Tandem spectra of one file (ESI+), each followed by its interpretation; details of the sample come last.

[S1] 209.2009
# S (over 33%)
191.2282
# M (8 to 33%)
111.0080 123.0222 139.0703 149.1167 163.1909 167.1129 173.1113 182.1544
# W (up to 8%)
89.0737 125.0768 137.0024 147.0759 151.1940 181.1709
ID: Ion formula C13H25N2+; adduct and structure open. A better scan would help confirm this. Much of the strong signal is not assigned to this ion. tR 75.0 min.

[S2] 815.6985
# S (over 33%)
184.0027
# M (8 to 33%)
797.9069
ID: Ion formula C47H96N2O6P+; adduct and structure open. A better scan would help confirm this. tR 75.0 min.

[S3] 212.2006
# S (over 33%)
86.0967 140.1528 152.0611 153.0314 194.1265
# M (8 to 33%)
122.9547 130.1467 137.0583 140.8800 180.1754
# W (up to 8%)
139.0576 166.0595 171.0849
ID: Tentative composition C13H26NO+. A better scan would help confirm this. Much of the strong signal is not assigned to this ion. tR 75.1 min.

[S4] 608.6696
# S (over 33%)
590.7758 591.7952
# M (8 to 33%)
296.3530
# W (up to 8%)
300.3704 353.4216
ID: Tentative composition C41H86NO+. A better scan would help confirm this. tR 75.2 min.

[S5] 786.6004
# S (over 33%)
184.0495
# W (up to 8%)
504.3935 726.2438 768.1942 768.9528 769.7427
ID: Tentative composition C44H85NO8P+. A better scan would help confirm this. tR 75.3 min.

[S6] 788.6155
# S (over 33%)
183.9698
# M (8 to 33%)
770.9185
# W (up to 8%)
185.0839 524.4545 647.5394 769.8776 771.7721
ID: Tentative composition C44H87NO8P+. A better scan would help confirm this. Much of the strong signal is not assigned to this ion. tR 75.3 min.

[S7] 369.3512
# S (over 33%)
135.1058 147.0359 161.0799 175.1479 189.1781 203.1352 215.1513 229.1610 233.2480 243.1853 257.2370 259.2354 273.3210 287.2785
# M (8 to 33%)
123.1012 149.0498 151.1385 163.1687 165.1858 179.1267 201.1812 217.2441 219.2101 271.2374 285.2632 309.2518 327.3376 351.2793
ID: Ion formula C27H45+; adduct and structure open. A better scan would help confirm this. Much of the strong signal is not assigned to this ion. tR 75.3 min.

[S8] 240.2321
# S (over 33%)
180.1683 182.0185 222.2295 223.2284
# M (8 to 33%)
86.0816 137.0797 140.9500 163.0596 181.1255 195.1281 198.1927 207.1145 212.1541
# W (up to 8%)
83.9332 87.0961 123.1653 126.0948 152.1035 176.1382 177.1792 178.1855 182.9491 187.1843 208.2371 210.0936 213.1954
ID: Tentative composition C15H30NO+. A better scan would help confirm this. Much of the strong signal is not assigned to this ion. tR 75.4 min.

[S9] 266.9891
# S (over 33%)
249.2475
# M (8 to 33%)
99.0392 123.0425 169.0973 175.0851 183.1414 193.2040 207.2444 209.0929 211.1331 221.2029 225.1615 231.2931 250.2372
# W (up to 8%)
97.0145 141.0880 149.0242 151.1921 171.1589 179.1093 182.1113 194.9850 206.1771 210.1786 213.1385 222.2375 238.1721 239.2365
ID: Likely inorganic or metal-containing ion. A better scan would help confirm this. tR 75.4 min.

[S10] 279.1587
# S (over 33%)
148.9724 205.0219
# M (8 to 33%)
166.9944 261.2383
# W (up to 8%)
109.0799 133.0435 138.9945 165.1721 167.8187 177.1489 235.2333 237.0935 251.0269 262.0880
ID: Ion formula C16H23O4+; adduct and structure open. A better scan would help confirm this. Much of the strong signal is not assigned to this ion. tR 75.5 min.

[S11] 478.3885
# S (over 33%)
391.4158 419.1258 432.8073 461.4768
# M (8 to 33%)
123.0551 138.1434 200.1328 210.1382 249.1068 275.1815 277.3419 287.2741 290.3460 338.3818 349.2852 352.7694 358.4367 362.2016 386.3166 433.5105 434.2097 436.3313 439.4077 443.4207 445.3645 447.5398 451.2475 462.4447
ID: Tentative composition C29H52NO4+. A better scan would help confirm this. Much of the strong signal is not assigned to this ion. tR 75.6 min.

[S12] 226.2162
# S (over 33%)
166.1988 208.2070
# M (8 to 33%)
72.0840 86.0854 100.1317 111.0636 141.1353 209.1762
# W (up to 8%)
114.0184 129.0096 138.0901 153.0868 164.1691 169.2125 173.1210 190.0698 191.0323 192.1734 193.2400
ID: Tentative composition C14H28NO+. Much of the strong signal is not assigned to this ion. tR 75.7 min.

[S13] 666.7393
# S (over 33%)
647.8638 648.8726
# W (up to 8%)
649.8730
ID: Likely inorganic or metal-containing ion. tR 75.8 min.

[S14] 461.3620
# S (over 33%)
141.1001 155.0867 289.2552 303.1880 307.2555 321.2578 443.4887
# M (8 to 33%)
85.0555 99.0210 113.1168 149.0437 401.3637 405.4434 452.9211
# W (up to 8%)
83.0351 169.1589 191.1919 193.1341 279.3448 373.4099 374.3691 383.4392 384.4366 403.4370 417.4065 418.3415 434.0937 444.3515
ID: Tentative composition C29H49O4+. A better scan would help confirm this. Much of the strong signal is not assigned to this ion. tR 75.8 min.

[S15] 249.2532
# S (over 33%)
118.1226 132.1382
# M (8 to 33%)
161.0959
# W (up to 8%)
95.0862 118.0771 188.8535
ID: By mass alone: 132.1382 C7H18NO+, 118.1226 C6H16NO+. tR 75.9 min.

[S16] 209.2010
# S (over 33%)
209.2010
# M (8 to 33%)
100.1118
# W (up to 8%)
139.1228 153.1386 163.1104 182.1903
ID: C13H25N2+; most likely C13H24N2 as [M+H]+. No structure assigned. tR 76.0 min.
Peak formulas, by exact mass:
209.2010 C13H25N2+ precursor
182.1903 C12H24N+ (loss of HCN)
153.1386 C9H17N2+ (loss of C4H8)
139.1228 C8H15N2+ (loss of C5H10)
100.1118 C6H14N+

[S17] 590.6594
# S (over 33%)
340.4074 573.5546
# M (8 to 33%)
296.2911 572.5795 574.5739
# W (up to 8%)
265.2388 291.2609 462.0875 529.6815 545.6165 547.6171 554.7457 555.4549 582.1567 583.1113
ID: Tentative composition C41H84N+. A better scan would help confirm this. tR 76.0 min.

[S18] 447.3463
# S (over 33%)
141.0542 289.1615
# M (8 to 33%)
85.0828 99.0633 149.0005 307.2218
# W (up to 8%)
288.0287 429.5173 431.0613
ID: Tentative composition C28H47O4+. A better scan would help confirm this. Much of the strong signal is not assigned to this ion. tR 76.0 min.

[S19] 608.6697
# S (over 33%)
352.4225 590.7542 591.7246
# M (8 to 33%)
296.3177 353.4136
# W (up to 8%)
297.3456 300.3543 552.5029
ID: Likely inorganic or metal-containing ion. tR 76.2 min.

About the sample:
Organism: Homo sapiens
Acquired on: LTQ Orbitrap Velos
Preparation in this study: MPLEx chloroform/methanol extraction of cells; lipid (organic) phase dried and analysed by LC-MS/MS on an LTQ Orbitrap Velos, HSS T3 column, positive mode.
Study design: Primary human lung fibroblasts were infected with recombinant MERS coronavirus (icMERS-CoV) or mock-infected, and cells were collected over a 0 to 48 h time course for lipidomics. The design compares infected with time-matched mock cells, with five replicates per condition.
Run details: material: primary lung fibroblasts; time: 48 h; method: lipidomics LC-MS/MS, positive mode, HSS T3, LTQ Orbitrap Velos; treatment: icMERS-CoV infection
Title: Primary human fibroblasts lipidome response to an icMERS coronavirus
